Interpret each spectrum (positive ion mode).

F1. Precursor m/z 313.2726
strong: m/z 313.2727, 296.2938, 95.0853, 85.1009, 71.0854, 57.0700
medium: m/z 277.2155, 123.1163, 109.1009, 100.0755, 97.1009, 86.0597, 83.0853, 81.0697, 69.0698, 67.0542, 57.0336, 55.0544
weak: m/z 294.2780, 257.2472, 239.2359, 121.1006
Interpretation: Ion formula C19H37O3+; adduct and structure open. Class: Glycerolipids. Confidence 1.00. RT = 6.4 min.
Fragment ions: m/z 55.0544 C4H7+; m/z 57.0336 C3H5O+; m/z 57.0700 C4H9+; m/z 67.0542 C5H7+; m/z 69.0698 C5H9+; m/z 71.0854 C5H11+; m/z 81.0697 C6H9+; m/z 83.0853 C6H11+; m/z 85.1009 C6H13+; m/z 95.0853 C7H11+; m/z 97.1009 C7H13+; m/z 109.1009 C8H13+; m/z 123.1163 C9H15+; m/z 239.2359 C16H31O+ (C3H6O2 lost); m/z 257.2472 C16H33O2+ (C3H4O lost); m/z 313.2727 C19H37O3+ (precursor)

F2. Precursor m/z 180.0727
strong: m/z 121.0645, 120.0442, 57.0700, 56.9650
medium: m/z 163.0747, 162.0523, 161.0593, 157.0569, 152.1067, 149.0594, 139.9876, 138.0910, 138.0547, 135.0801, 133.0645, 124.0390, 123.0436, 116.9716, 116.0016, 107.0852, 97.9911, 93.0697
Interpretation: Low-mass fragments fit 107.0852 C8H11+, 57.0700 C4H9+. No confident formula. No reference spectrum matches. RT = 6.5 min

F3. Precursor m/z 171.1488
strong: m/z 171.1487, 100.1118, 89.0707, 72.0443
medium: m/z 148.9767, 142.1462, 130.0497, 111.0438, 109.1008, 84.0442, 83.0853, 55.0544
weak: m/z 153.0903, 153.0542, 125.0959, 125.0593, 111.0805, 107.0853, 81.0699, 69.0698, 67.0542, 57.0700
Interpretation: Ion C9H19N2O+, likely [M+H]+ of C9H18N2O; structure open. This scan alone may not settle the call. Confidence 0.81. RT = 6.5 min.
Fragment ions: m/z 55.0544 C4H7+; m/z 57.0700 C4H9+; m/z 67.0542 C5H7+; m/z 69.0698 C5H9+; m/z 72.0443 C3H6NO+ (C6H13N lost); m/z 83.0853 C6H11+ (C3H8N2O lost); m/z 84.0442 C4H6NO+ (C5H13N lost); m/z 89.0707 C3H9N2O+ (C6H10 lost); m/z 100.1118 C6H14N+ (C3H5NO lost); m/z 107.0853 C8H11+ (CH8N2O lost); m/z 109.1008 C8H13+ (CH6N2O lost); m/z 111.0805 C7H11O+ (C2H8N2 lost); m/z 125.0959 C8H13O+ (CH6N2 lost); m/z 171.1487 C9H19N2O+ (precursor)
Possible structures for C9H18N2O [M+H]+ (probability): 3-Cyclohexyl-1,1-dimethylurea, CN(C)C(=O)NC1CCCCC1 (0.19); 1-Cyclohexyl-3-ethylurea, CCNC(=O)NC1CCCCC1 (0.04); other (0.77)

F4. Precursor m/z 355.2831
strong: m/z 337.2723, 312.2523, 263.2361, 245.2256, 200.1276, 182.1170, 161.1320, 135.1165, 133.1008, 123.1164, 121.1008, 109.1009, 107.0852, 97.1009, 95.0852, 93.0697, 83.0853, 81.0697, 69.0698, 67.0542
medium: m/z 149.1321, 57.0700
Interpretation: Ion C21H39O4+, likely [M+H]+ of C21H38O4; structure open. Confidence 0.96. RT = 6.5 min.
Fragment ions: m/z 57.0700 C4H9+; m/z 67.0542 C5H7+; m/z 69.0698 C5H9+; m/z 81.0697 C6H9+; m/z 83.0853 C6H11+; m/z 93.0697 C7H9+; m/z 95.0852 C7H11+; m/z 97.1009 C7H13+; m/z 107.0852 C8H11+; m/z 109.1009 C8H13+; m/z 123.1164 C9H15+; m/z 133.1008 C10H13+; m/z 135.1165 C10H15+; m/z 149.1321 C11H17+; m/z 161.1320 C12H17+; m/z 245.2256 C18H29+; m/z 263.2361 C18H31O+ (C3H8O3 lost); m/z 337.2723 C21H37O3+ (H2O lost)

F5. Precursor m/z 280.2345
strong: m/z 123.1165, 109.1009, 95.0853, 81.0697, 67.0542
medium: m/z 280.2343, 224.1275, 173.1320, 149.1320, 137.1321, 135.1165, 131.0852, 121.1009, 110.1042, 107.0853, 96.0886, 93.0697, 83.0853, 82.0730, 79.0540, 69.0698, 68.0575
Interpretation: Ion formula C18H31O2+; adduct and structure open. Class: Fatty Acyls. The selected precursor is its M+1 isotope peak. Confidence 0.96. RT = 6.5 min

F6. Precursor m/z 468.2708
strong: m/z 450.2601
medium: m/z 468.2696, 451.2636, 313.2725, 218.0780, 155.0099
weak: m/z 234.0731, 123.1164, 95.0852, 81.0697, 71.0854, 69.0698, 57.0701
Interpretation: Ion C26H39NNaO5+, likely [M+Na]+ of C26H39NO5; structure open. Confidence 0.84. RT = 6.5 min.
Fragment ions: m/z 69.0698 C5H9+; m/z 95.0852 C7H11+; m/z 218.0780 C10H13NNaO3+; m/z 234.0731 C10H13NNaO4+; m/z 450.2601 C26H37NNaO4+ (H2O lost); m/z 468.2696 C26H39NNaO5+ (precursor)

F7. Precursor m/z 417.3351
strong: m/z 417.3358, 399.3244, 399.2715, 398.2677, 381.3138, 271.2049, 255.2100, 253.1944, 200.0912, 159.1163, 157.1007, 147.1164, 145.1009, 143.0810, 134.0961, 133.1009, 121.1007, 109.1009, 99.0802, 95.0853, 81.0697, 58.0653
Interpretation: Ion formula C27H45O3+; adduct and structure open. Class: Steroids and steroid derivatives. Confidence 0.99. RT = 6.4 min.
Fragment ions: m/z 81.0697 C6H9+; m/z 95.0853 C7H11+; m/z 99.0802 C6H11O+; m/z 109.1009 C8H13+; m/z 133.1009 C10H13+; m/z 145.1009 C11H13+; m/z 147.1164 C11H15+; m/z 157.1007 C12H13+; m/z 159.1163 C12H15+; m/z 255.2100 C19H27+; m/z 271.2049 C19H27O+; m/z 381.3138 C27H41O+ (2 H2O lost); m/z 399.3244 C27H43O2+ (H2O lost); m/z 417.3358 C27H45O3+ (precursor)

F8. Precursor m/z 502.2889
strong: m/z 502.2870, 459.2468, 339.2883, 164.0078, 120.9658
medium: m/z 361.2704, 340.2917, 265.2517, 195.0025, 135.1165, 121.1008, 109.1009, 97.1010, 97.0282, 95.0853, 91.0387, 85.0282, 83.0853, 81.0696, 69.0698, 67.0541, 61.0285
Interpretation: Ion C23H46NNaO7P+, likely [M+Na]+ of C23H46NO7P; structure open. Class: Glycerophospholipids. Confidence 0.98. RT = 6.5 min.
Fragment ions: m/z 61.0285 C2H5O2+; m/z 67.0541 C5H7+; m/z 69.0698 C5H9+; m/z 81.0696 C6H9+; m/z 83.0853 C6H11+; m/z 85.0282 C4H5O2+; m/z 91.0387 C3H7O3+; m/z 95.0853 C7H11+; m/z 97.0282 C5H5O2+; m/z 97.1010 C7H13+; m/z 109.1009 C8H13+; m/z 135.1165 C10H15+; m/z 164.0078 C2H8NNaO4P+; m/z 195.0025 C3H9NaO6P+; m/z 265.2517 C18H33O+; m/z 339.2883 C21H39O3+; m/z 361.2704 C21H38NaO3+; m/z 459.2468 C21H41NaO7P+ (C2H5N lost); m/z 502.2870 C23H46NNaO7P+ (precursor)

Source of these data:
Organism: Alternaria
Acquired on: Q Exactive
Sample: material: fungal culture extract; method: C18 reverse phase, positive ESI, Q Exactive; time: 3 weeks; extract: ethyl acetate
Project: Chemical and Genetic Fungal Diversity
